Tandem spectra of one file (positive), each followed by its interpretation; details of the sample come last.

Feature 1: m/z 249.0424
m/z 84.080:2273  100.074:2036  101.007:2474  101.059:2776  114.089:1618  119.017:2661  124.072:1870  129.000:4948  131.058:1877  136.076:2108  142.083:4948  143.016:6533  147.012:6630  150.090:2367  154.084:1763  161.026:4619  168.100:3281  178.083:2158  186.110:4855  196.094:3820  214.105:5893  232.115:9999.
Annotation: No confident match or formula. RT = 15 s

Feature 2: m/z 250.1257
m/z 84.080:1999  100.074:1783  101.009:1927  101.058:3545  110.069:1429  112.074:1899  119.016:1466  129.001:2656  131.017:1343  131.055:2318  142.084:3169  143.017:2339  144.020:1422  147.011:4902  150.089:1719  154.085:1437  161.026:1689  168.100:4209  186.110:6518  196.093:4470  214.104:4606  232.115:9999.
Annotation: Best ion formula, uncertain: C10H20NO6+. Estimated probability 0.80. RT = 16 s.
Assigned peaks: 84.080 C5H10N+; 100.074 C5H10NO+; 101.058 C5H9O2+; 112.074 C6H10NO+; 142.084 C7H12NO2+; 150.089 C9H12NO+; 154.085 C8H12NO2+; 168.100 C9H14NO2+; 186.110 C9H16NO3+; 196.093 C10H14NO3+; 214.104 C10H16NO4+; 232.115 C10H18NO5+

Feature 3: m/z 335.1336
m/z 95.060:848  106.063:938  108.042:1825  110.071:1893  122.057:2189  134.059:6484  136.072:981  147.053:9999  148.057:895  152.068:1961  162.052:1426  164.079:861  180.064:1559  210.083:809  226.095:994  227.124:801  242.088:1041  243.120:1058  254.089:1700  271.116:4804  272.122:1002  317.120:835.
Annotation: Likely formula C15H18N4O5 ([M+H]+, ion C15H19N4O5+). Class: Carboxylic acids and derivatives. Estimated probability 0.74. RT = 29 s.
Assigned peaks: 95.060 C5H7N2+; 106.063 C7H8N+; 108.042 C6H6NO+; 110.071 C5H8N3+; 134.059 C8H8NO+; 147.053 C8H7N2O+; 162.052 C9H8NO2+; 164.079 C8H10N3O+; 180.064 C9H10NO3+; 210.083 C9H12N3O3+; 226.095 C13H12N3O+; 242.088 C13H12N3O2+; 254.089 C14H12N3O2+; 271.116 C14H15N4O2+; 317.120 C15H17N4O4+

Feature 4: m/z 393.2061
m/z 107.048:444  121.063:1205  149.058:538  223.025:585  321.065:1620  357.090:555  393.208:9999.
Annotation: Composition C16H34NaO9+; not identified further. Another ion of the same compound would help confirm this. RT = 170 s

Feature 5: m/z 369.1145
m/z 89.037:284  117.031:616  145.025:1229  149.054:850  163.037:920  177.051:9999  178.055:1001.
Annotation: [M+H]+ of C17H20O9; best candidate, uncertain: 3-O-Feruloylquinic acid, COc1cc(C=CC(=O)OC2CC(O)(C(=O)O)CC(O)C2O)ccc1O. Class: Organooxygen compounds. Estimated probability 0.68. RT = 181 s.
Possible structures for C17H20O9 [M+H]+ (probability): 3-O-Feruloylquinic acid, COc1cc(C=CC(=O)OC2CC(O)(C(=O)O)CC(O)C2O)ccc1O 0.68; COc1ccc(C=CC(=O)OC2CC(O)(C(=O)O)CC(O)C2O)cc1O 0.08; 4-Feruloylquinic acid, COc1cc(C=CC(=O)OC2C(O)CC(O)(C(=O)O)CC2O)ccc1O 0.04; something else 0.20
Assigned peaks: 145.025 C9H5O2+; 163.037 C9H7O3+; 177.051 C10H9O3+

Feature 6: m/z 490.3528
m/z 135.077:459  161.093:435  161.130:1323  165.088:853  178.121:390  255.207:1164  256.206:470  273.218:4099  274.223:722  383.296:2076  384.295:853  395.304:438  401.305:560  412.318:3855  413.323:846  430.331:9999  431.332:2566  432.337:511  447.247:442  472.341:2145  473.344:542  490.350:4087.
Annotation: Composition C29H48NO5+; not identified further. A better scan would help confirm this. RT = 279 s

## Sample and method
Organism or sample type: Homo sapiens
Instrument: impact
Clinical group: ulcerative colitis
Material: feces
Treatment: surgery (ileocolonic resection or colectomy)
Project: SEED Grants - IBD Fecal
